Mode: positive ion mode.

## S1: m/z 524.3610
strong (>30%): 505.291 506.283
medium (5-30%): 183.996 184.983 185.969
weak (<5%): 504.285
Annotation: Ion formula C26H53NO7P+; adduct and structure open. What was isolated is the M+2 isotope of that ion. Observed at 464 s.

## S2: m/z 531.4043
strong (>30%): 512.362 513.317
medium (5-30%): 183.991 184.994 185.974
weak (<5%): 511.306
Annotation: Ion formula probably C33H55O5+. This scan alone may not settle the call. Some main peaks are unassigned, so the spectrum may be mixed. Observed at 464 s.

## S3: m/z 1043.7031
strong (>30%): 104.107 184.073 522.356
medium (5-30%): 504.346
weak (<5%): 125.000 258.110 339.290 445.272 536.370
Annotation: Main product ions: 184.073 C5H15NO4P+, 104.107 C5H14NO+. Ion formula C52H105N2O14P2+; adduct and structure open. Class: Glycerophospholipids. Estimated probability 0.99. Observed at 466 s.

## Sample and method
MS platform: LTQ Velos ETD
This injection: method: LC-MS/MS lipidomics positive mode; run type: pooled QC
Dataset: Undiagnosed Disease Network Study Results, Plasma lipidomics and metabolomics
